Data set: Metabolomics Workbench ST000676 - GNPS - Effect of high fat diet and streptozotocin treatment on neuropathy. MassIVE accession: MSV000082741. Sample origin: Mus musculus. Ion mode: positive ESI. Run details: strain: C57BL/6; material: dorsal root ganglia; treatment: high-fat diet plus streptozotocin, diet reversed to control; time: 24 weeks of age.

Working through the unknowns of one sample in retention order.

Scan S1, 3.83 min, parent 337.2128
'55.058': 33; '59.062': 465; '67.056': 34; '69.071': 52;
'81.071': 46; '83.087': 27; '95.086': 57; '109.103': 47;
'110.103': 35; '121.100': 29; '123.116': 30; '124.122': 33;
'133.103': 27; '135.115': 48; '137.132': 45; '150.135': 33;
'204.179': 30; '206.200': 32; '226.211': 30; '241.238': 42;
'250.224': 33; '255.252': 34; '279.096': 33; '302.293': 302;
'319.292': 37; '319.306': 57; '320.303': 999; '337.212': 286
Low-mass fragments fit 95.086 C7H11+, 69.071 C5H9+. No formula scored well. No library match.

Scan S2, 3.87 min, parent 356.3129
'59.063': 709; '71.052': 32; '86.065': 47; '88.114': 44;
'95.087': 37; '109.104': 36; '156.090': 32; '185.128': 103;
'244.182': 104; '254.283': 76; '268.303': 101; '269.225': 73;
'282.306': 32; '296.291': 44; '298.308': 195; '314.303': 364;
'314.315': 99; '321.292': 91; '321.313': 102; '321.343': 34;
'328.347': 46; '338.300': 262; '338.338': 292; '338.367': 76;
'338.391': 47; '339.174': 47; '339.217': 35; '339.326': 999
Neutral losses: H2O to 338.300, C2H2O to 314.303. No formula scored well. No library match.

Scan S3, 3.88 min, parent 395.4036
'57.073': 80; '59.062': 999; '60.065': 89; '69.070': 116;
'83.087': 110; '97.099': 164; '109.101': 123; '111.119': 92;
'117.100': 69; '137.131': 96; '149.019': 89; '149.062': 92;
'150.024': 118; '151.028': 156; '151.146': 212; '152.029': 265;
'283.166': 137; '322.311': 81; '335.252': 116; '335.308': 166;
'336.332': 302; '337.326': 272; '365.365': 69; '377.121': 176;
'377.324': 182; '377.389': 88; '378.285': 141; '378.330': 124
Low-mass fragments fit 109.101 C8H13+, 69.070 C5H9+. No formula scored well. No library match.

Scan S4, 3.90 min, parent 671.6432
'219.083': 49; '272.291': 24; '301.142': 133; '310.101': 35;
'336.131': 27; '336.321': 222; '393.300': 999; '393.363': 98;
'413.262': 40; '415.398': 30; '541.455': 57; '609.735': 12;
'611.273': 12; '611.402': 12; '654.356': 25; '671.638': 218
Best ion formula, uncertain: C44H83N2O2+. This scan alone may not settle the call. Some main peaks are unassigned, so the spectrum may be mixed.

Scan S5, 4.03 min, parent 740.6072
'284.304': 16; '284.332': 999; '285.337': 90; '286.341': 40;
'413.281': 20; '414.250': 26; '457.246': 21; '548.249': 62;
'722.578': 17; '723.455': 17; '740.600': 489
Ranked ion formulas (unconfirmed): C43H82NO8+ 0.28. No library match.

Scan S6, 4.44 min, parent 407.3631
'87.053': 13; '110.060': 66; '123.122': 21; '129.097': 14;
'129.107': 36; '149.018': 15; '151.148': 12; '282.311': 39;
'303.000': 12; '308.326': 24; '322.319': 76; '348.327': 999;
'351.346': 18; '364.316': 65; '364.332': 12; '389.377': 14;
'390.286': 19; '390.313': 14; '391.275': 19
Ranked ion formulas (unconfirmed): C25H47N2O2+ 0.12. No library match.

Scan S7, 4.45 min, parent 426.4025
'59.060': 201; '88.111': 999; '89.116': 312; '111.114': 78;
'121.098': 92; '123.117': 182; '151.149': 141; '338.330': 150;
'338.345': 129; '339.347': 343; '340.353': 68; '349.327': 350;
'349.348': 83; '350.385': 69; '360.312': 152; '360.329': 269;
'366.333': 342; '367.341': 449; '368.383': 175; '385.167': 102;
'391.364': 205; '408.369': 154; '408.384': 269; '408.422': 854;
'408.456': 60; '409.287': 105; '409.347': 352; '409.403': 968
Neutral losses: H2O + NH3 to 391.364. Low-mass fragments fit 151.149 C11H19+, 123.117 C9H15+, 88.111 C5H14N+, 59.060 C2H7N2+. No formula scored well. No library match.

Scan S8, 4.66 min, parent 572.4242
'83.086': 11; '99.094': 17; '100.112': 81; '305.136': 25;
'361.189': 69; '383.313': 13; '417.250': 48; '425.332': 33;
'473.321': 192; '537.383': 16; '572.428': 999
Low-mass fragments fit 100.112 C6H14N+, 83.086 C6H11+. No formula scored well. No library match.

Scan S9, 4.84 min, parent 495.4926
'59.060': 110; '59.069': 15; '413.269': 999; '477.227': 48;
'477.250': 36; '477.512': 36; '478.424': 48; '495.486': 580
Best ion formula, uncertain: C31H63N2O2+. This ion alone may not settle the call.

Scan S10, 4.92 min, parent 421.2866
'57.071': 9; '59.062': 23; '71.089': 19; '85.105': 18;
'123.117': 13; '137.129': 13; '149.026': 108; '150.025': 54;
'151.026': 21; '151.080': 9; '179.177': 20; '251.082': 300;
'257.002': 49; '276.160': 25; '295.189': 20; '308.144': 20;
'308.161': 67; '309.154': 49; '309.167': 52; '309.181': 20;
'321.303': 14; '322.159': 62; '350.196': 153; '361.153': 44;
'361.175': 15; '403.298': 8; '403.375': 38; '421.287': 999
Best ion formula, uncertain: C27H37N2O2+.

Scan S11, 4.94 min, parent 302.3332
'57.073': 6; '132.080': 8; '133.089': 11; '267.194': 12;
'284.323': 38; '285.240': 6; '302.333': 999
Neutral losses: H2O to 284.323. No formula scored well. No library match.

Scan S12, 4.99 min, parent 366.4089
'88.113': 999 = C5H14N+; '268.297': 13; '279.099': 19; '280.302': 18;
'284.297': 32; '284.331': 180 = C19H42N+ loss of C6H10; '348.377': 12; '366.409': 635 = C25H52N+ precursor
Best ion formula, uncertain: C25H52N+.

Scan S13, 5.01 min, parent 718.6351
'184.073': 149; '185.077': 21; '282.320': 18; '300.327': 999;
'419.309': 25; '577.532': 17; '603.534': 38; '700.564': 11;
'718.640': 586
Ranked ion formulas (unconfirmed): C45H84NO5+ 0.60. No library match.

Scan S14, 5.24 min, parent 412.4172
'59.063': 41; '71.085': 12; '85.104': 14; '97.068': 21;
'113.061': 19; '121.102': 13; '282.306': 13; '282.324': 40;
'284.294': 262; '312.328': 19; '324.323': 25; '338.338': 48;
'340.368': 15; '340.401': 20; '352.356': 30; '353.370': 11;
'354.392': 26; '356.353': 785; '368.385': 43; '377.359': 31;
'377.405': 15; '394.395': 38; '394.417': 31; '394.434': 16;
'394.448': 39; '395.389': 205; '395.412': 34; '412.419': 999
Neutral losses: NH3 to 395.389, C4H8 to 356.353. Ranked ion formulas (unconfirmed): C26H54NO2+ 0.91. If right, neutral C26H53NO2, [M+H]+. Under C26H54NO2+: peaks explained: 395.389 C26H51O2+, 356.353 C22H46NO2+, 284.294 C18H38NO+. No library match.

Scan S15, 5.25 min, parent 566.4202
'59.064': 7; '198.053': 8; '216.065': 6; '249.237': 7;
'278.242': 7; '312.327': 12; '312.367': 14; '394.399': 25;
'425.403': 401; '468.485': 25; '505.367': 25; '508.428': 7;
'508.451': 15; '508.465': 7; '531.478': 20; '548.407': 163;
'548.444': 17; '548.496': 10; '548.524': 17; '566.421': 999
Best ion formula, uncertain: C29H61NO7P+. This scan alone may not settle the call.

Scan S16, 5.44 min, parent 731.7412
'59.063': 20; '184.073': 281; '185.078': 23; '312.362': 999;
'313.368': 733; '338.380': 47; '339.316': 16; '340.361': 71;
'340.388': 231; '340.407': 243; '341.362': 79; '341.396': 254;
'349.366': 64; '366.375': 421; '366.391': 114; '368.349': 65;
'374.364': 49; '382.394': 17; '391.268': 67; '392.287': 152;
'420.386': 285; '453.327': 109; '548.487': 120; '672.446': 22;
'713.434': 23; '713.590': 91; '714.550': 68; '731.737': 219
Best ion formula, uncertain: C48H95N2O2+. This ion alone may not settle the call.

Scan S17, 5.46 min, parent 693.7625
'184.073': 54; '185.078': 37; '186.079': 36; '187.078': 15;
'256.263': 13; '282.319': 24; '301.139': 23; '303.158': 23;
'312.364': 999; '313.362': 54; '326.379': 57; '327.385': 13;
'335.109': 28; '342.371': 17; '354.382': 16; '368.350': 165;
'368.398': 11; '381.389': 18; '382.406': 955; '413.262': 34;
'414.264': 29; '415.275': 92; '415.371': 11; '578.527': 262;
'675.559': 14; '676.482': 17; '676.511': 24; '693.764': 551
Ranked ion formulas (unconfirmed): C46H97N2O+ 0.21. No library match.

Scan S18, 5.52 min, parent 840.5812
'326.378': 22; '339.286': 884; '341.287': 56; '341.311': 67;
'354.374': 69 = C23H48NO+; '363.295': 58; '368.345': 47; '368.358': 35;
'385.258': 36; '385.274': 137 = C25H37O3+; '387.286': 486; '387.317': 24;
'449.341': 90; '450.361': 19; '450.383': 26; '487.427': 94 = C29H60O3P+;
'496.398': 41 = C29H54NO5+; '563.507': 151; '624.503': 45; '651.530': 999;
'655.558': 303; '726.628': 33; '782.575': 34; '805.516': 207;
'823.523': 118; '823.547': 169 = C46H80O10P+ loss of NH3; '823.573': 214 = C46H82NO9P+•; '840.586': 393
Best ion formula, uncertain: C46H83NO10P+. This scan alone may not settle the call.

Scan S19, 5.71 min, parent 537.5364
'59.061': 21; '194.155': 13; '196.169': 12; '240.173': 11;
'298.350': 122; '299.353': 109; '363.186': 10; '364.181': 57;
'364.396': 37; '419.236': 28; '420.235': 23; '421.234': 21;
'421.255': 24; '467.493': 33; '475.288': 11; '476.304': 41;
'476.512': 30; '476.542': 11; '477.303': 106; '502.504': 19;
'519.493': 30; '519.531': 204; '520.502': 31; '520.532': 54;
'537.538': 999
Best ion formula, uncertain: C34H69N2O2+. This ion alone may not settle the call.
